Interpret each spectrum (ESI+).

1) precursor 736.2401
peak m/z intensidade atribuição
1 70.065 11
2 72.081 5
3 86.096 15
4 109.029 4 C6H5O2+
5 120.081 16
6 127.039 4 C6H7O3+
7 147.044 100 C9H7O2+
8 148.047 8
9 201.123 7
10 229.118 4
Identity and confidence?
Ion formula probably C34H42NO17+. This ion alone may not settle the call. Eluted at 3.4 min.

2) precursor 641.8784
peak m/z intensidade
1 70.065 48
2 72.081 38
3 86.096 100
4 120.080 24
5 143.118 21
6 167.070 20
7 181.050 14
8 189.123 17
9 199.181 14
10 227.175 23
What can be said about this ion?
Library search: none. No formula scored well. By mass alone: 86.096 C5H12N+, 72.081 C4H10N+, 70.065 C4H8N+. Possible markers: 70.065 (proline immonium). Eluted at 3.6 min.

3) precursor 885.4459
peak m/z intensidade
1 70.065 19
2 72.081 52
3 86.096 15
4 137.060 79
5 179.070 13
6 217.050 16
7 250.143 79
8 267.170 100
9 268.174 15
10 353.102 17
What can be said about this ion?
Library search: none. No formula scored well. By mass alone: 86.096 C5H12N+, 72.081 C4H10N+, 70.065 C4H8N+. Possible markers: 70.065 (proline immonium). Eluted at 3.6 min.

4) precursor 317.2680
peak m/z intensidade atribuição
1 71.049 74 C4H7O+
2 81.070 72 C6H9+
3 93.070 44 C7H9+
4 95.085 68 C7H11+
5 121.101 100 C9H13+
6 135.117 54 C10H15+
7 217.032 48
8 231.047 50
9 244.043 41
10 276.068 100
Which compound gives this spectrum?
Likely formula C18H36O4 ([M+H]+, ion C18H37O4+). Likely class: Fatty Acyls. Eluted at 3.6 min.

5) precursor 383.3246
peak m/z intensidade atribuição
1 72.081 100 C4H10N+
2 89.107 69 C4H13N2+
3 98.060 9 C5H8NO+
4 231.211 10
5 249.221 11 C17H29O+
6 330.279 8 C22H36NO+ (2 H2O + NH3 lost)
7 348.289 19 C22H38NO2+ (H2O + NH3 lost)
8 365.316 40 C22H41N2O2+ (H2O lost)
9 366.322 11
10 383.328 18 precursor
What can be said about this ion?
A weak lead: FA 18:2;O2 amide of putrescine, C22H42N2O3, [M+H]+. Eluted at 3.8 min.

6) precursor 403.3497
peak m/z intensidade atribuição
1 72.081 54 C4H10N+
2 81.070 11 C6H9+
3 95.085 9 C7H11+
4 269.247 10 C17H33O2+
5 350.305 19 C22H40NO2+ (2 H2O + NH3 lost)
6 367.333 12 C22H43N2O2+ (2 H2O lost)
7 368.315 23 C22H42NO3+ (H2O + NH3 lost)
8 369.319 10
9 385.342 20 C22H45N2O3+ (H2O lost)
10 403.353 100 precursor
Identity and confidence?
Likely formula C22H46N2O4 ([M+H]+, ion C22H47N2O4+). Eluted at 3.8 min.

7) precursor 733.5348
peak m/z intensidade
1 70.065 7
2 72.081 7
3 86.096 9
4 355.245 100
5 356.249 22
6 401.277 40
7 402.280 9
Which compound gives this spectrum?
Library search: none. No formula scored well. By mass alone: 86.096 C5H12N+, 72.081 C4H10N+, 70.065 C4H8N+. Eluted at 4.0 min.

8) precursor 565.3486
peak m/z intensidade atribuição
1 70.065 12 C4H8N+
2 86.096 15 C5H12N+
3 95.085 4 C7H11+
4 403.294 19 C24H39N2O3+
5 413.304 4 C22H41N2O5+
6 414.309 4
7 415.292 4
8 445.304 100 C26H41N2O4+
9 446.305 26
10 565.348 64 precursor
Annotation?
Likely formula C27H52N2O8S ([M+H]+, ion C27H53N2O8S+). This scan alone may not settle the call. Eluted at 4.1 min.
Possible structures for C27H52N2O8S [M+H]+ (probability): C[N+](C)(C)CC(CC(=O)[O-])OC(=O)CCCCCCCCCCCCCCCCC(=O)NCCS(=O)(=O)O (in silico), p=14%; not listed, p=86%

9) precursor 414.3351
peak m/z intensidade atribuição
1 85.029 16 C4H5O2+
2 95.086 9 C7H11+
3 107.086 8 C8H11+
4 109.101 8 C8H13+
5 157.101 8 C12H13+
6 159.117 9 C12H15+
7 253.194 11 C19H25+
8 355.263 8 C24H35O2+ (C3H9N lost)
9 396.326 10 C27H42NO+ (H2O lost)
10 414.337 100 precursor
Best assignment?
Tentatively Solasodine, CC1CCC2(NC1)OC1CC3C4CC=C5CC(O)CCC5(C)C4CCC3(C)C1C2C (C27H43NO2, [M+H]+). Eluted at 4.1 min.
Possible structures for C27H43NO2 [M+H]+ (probability): Solasodine, CC1CCC2(NC1)OC1CC3C4CC=C5CC(O)CCC5(C)C4CCC3(C)C1C2C, p=57%; CC1=C(CCC(C)CN)OC2CC3C4CC=C5CC(O)CCC5(C)C4CCC3(C)C12, p=5%; CC1CCC2(NC1)OC1CC3C4CCC5CCC=C(O)C5(C)C4CCC3(C)C1C2C, p=4%; not listed, p=34%

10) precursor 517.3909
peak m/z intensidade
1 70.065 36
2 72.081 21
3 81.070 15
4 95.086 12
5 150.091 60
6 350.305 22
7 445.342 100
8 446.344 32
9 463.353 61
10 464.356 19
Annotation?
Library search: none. No formula scored well. By mass alone: 95.086 C7H11+, 81.070 C6H9+, 72.081 C4H10N+, 70.065 C4H8N+. Possible markers: 70.065 (proline immonium). Eluted at 4.2 min.

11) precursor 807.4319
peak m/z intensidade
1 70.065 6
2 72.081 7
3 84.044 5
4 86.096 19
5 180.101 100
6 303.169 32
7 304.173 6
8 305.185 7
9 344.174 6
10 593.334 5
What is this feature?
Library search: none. No formula scored well. By mass alone: 86.096 C5H12N+, 84.044 C4H6NO+, 72.081 C4H10N+, 70.065 C4H8N+. Possible markers: 86.096 (leucine or isoleucine immonium). Eluted at 4.3 min.

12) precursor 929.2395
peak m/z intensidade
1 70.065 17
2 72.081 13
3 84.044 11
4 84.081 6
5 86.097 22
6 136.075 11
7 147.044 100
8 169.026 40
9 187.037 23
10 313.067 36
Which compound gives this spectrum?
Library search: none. No formula scored well. By mass alone: 86.097 C5H12N+, 84.081 C5H10N+, 84.044 C4H6NO+, 72.081 C4H10N+, 70.065 C4H8N+. Possible markers: 86.097 (leucine or isoleucine immonium), 70.065 (proline immonium). Eluted at 4.3 min.

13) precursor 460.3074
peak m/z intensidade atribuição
1 69.070 28 C5H9+
2 81.070 64 C6H9+
3 95.085 58 C7H11+
4 121.101 32 C9H13+
5 123.044 38 C7H7O2+
6 149.096 100 C10H13O+
7 194.082 33 C10H12NO3+
8 397.276 29 C26H37O3+ (CH5NO2 lost)
9 414.302 42 C26H40NO3+ (CH2O2 lost)
10 442.368 35
Which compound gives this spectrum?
Ion formula probably C27H42NO5+. Eluted at 4.6 min.

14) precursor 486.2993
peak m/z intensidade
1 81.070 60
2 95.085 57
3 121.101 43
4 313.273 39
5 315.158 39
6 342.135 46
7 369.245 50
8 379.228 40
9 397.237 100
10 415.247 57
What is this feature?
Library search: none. No formula scored well. By mass alone: 121.101 C9H13+, 95.085 C7H11+, 81.070 C6H9+. Eluted at 4.8 min.

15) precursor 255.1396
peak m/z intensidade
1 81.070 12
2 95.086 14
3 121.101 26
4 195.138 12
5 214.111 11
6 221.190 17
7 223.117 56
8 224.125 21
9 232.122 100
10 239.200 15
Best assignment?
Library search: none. No formula scored well. By mass alone: 121.101 C9H13+, 95.086 C7H11+, 81.070 C6H9+. Eluted at 4.8 min.

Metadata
Sample origin: Mus musculus
Mass spectrometer: Q Exactive
Study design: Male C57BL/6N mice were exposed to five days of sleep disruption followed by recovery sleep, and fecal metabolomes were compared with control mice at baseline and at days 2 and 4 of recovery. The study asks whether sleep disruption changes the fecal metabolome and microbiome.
Strain: C57BL/6N
Method: C18 UHPLC, Q Exactive, positive mode
Material: feces
Data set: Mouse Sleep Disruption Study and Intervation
Keywords: Sleep Disruption
